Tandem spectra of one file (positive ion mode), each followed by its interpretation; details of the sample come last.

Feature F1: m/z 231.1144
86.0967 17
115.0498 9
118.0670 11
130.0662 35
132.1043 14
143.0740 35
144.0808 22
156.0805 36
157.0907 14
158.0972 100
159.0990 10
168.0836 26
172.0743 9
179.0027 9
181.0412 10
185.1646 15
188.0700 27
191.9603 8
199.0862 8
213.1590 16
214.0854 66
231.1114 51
Small ions: 156.0805 C11H10N+, 144.0808 C10H10N+, 115.0498 C4H7N2O2+, 86.0967 C5H12N+. Formula: undetermined. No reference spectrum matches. Elutes at 32 s.

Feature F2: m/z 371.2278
86.0964 5
89.0595 100 C4H9O2+
121.0631 3
133.0857 89 C6H13O3+
134.0898 5
137.0274 3
177.1126 25 C8H17O4+ (loss of C8H18O5)
178.1149 4
181.0325 3
197.1280 3
227.1734 3
283.1692 4
327.2047 6
353.1464 3
369.1621 4
369.2082 8
371.2259 16 C16H35O9+ precursor
Ion formula probably C16H35O9+. A better scan would help confirm this. Elutes at 33 s.

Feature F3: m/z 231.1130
86.0980 7
88.0769 4
98.0966 4
117.0573 6
118.0637 5
130.0656 26 C9H8N+ indolylmethyl (quinolinium)
132.0849 5
141.0683 4
143.0738 27
144.0779 13
154.0634 5
156.0779 7
157.0874 11 C11H11N+•
158.0965 100 C11H12N+ (loss of C2H3NO2)
159.0978 7
167.0726 4
168.0819 22
187.1267 4
188.0672 9
214.0873 46
215.0875 4
231.1126 48 C13H15N2O2+ precursor
[M+H]+ of C13H14N2O2, probably Tetrahydroharman-3-carboxylic acid, CC1NC(C(=O)O)Cc2c1[nH]c1ccccc21. Class: Harmala alkaloids. A better scan would help confirm this. Elutes at 34 s.
Ranked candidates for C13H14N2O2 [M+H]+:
  Tetrahydroharman-3-carboxylic acid, CC1NC(C(=O)O)Cc2c1[nH]c1ccccc21 (0.80)
  something else (0.20)

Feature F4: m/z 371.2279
86.0967 7
89.0597 100 C4H9O2+
109.1007 6 C8H13+
129.0495 6
133.0853 65 C6H13O3+
146.0601 5
164.0696 5
177.1117 44 C8H17O4+ (loss of C8H18O5)
178.1182 5
182.1060 4
201.0403 6
209.0681 5
213.1244 8
218.1462 5
252.1569 5
283.1736 7 C12H27O7+ (loss of C4H8O2)
310.6751 4
327.2057 6
351.1235 4
354.1259 6
369.1882 11
371.2271 41 C16H35O9+ precursor
Ion formula probably C16H35O9+. Elutes at 34 s.

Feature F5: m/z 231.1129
118.0645 4
130.0642 10 C9H8N+ indolylmethyl (quinolinium)
132.0848 3
143.0730 13 C10H9N+•
144.0784 6
146.0630 3
154.0678 4
156.0809 9 C11H10N+ (loss of C2H5NO2)
157.0903 4
158.0963 100 C11H12N+ (loss of C2H3NO2)
159.1007 11
168.0815 14 C12H10N+ (loss of CH5NO2)
172.0745 4
185.1074 3
188.0688 22
196.0760 5 C13H10NO+ (loss of H2O + NH3)
214.0867 46 C13H12NO2+ (loss of NH3)
215.0883 8
231.1127 52 C13H15N2O2+ precursor
[M+H]+ of C13H14N2O2, probably Tetrahydroharman-3-carboxylic acid, CC1NC(C(=O)O)Cc2c1[nH]c1ccccc21. Class: Harmala alkaloids. Elutes at 36 s.
Ranked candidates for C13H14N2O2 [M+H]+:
  Tetrahydroharman-3-carboxylic acid, CC1NC(C(=O)O)Cc2c1[nH]c1ccccc21 (0.73)
  something else (0.27)

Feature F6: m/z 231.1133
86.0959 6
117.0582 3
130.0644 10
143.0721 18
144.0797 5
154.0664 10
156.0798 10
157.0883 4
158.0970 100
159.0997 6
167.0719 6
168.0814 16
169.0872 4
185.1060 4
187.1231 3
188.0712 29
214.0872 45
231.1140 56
Neutral losses: NH3 to 214.0872. Small ions: 158.0970 C11H12N+, 156.0798 C11H10N+, 130.0644 C9H8N+. Formula: undetermined. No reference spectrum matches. Elutes at 37 s.

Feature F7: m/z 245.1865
81.1132 4
86.0603 3
86.0964 100 C5H12N+ (loss of C7H13NO3)
87.0462 4
107.0462 4
114.1006 4
120.0806 3
131.0178 4
132.0865 4
132.1005 4
134.0570 3
156.0798 6
160.0778 4
174.0933 3
177.0544 4
200.0612 4
211.0714 4
216.0619 4
216.1207 6
220.9966 4
228.1363 6
245.1841 30 C12H25N2O3+ precursor
C12H25N2O3+; most likely C12H24N2O3 as [M+H]+. No structure assigned. Class: Carboxylic acids and derivatives. Elutes at 37 s.
Ranked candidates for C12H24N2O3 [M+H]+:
  Leucylleucine, CC(C)CC(N)C(=O)NC(CC(C)C)C(=O)O (0.11)
  2-[[(2S)-2-amino-4-methylpentanoyl]amino]hexanoic acid, CCCCC(NC(=O)C(N)CC(C)C)C(=O)O (0.06)
  H-Leu-Ile-OH, CCC(C)C(NC(=O)C(N)CC(C)C)C(=O)O (0.05)
  something else (0.78)

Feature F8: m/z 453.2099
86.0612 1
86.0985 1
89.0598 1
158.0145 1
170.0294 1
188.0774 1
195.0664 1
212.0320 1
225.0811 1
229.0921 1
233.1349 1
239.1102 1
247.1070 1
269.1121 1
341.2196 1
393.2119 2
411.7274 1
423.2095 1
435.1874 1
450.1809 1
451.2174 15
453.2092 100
The ion is C18H38KO10+. This ion alone may not settle the call. Elutes at 38 s.

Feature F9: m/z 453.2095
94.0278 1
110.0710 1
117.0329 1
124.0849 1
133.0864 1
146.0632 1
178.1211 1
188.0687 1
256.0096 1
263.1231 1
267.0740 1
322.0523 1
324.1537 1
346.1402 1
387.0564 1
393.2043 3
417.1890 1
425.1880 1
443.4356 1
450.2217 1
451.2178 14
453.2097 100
The ion is C18H38KO10+. This ion alone may not settle the call. Elutes at 39 s.

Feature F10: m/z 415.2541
87.0427 3
89.0599 100 C4H9O2+
116.0708 4
133.0859 74 C6H13O3+
134.0889 5
136.1062 4
177.1121 36 C8H17O4+
371.2233 5
413.2089 3
415.2506 16 C18H39O10+ precursor
[M+H]+ of C18H38O10, probably Nonaethylene glycol, OCCOCCOCCOCCOCCOCCOCCOCCOCCO. Class: Organooxygen compounds. A better scan would help confirm this. Elutes at 39 s.
Ranked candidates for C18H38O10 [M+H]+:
  Nonaethylene glycol, OCCOCCOCCOCCOCCOCCOCCOCCOCCO (0.90)
  something else (0.10)

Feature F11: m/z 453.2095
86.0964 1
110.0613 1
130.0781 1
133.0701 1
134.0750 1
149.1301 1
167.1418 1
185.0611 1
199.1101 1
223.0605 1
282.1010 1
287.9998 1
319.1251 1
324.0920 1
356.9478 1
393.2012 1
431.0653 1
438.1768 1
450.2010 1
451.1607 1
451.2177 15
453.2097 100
The ion is C18H38KO10+. This ion alone may not settle the call. Elutes at 40 s.

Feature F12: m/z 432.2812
89.0594 91 C4H9O2+
133.0863 100 C6H13O3+
134.0904 7
167.0072 4
177.1105 35
178.1144 5
207.9865 5
221.1348 9
234.1001 4
235.0906 4
254.9997 4
283.1731 8
285.1847 4
309.1917 7
353.0951 6
371.2323 10
415.1584 4
415.2538 100 C18H39O10+ (loss of NH3)
416.2611 14
430.1623 6
430.2486 4
432.2834 8 C18H42NO10+ precursor
Ion formula probably C18H42NO10+. A better scan would help confirm this. Elutes at 40 s.

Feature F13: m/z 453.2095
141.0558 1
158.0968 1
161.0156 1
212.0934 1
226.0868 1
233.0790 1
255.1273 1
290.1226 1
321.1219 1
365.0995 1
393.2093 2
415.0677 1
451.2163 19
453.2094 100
The ion is C18H38KO10+. This ion alone may not settle the call. Elutes at 40 s.

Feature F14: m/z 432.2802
87.0436 8 C4H7O2+
89.0597 71 C4H9O2+
107.0706 6 C4H11O3+
110.0728 6
133.0864 100 C6H13O3+
134.0916 5
177.1115 46 C8H17O4+
178.1165 3
221.1392 10
239.1479 3
265.1642 7
371.2232 7
415.2525 88 C18H39O10+ (loss of NH3)
416.2545 17
432.2816 10 C18H42NO10+ precursor
[M+NH4]+ of C18H38O10, probably Nonaethylene glycol, OCCOCCOCCOCCOCCOCCOCCOCCOCCO. Class: Organooxygen compounds. Elutes at 41 s.
Ranked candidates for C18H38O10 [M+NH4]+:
  Nonaethylene glycol, OCCOCCOCCOCCOCCOCCOCCOCCOCCO (0.84)
  something else (0.16)

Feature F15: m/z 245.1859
86.0961 100 C5H12N+ (loss of C7H13NO3)
102.0489 7
103.0539 3
113.9657 4
130.0608 3
132.1028 12
133.0684 4
138.0630 3
156.0770 5
162.0834 4
182.0969 3
184.0905 5
198.1166 4
199.0823 3
199.1793 6 C11H23N2O+ (loss of CH2O2)
215.1356 3
238.0435 5
245.1869 16 C12H25N2O3+ precursor
[M+H]+ of C12H24N2O3; a weak lead is Leucylleucine, CC(C)CC(N)C(=O)NC(CC(C)C)C(=O)O or something close to it. Class: Carboxylic acids and derivatives. Elutes at 41 s.
Ranked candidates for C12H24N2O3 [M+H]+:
  Leucylleucine, CC(C)CC(N)C(=O)NC(CC(C)C)C(=O)O (0.26)
  H-Leu-Ile-OH, CCC(C)C(NC(=O)C(N)CC(C)C)C(=O)O (0.10)
  H-Ile-Leu-OH, CCC(C)C(N)C(=O)NC(CC(C)C)C(=O)O (0.05)
  something else (0.59)

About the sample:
Species: Homo sapiens
Mass spectrometer: maXis
Method: RP C18 LC-MS/MS positive, maXis qTOF
Material: feces (swab extract)
Extract: 90% ethanol
Data set: AMG 500 antibiotics 09222016
Tags: Fecal, American Gut, antibiotic
MassIVE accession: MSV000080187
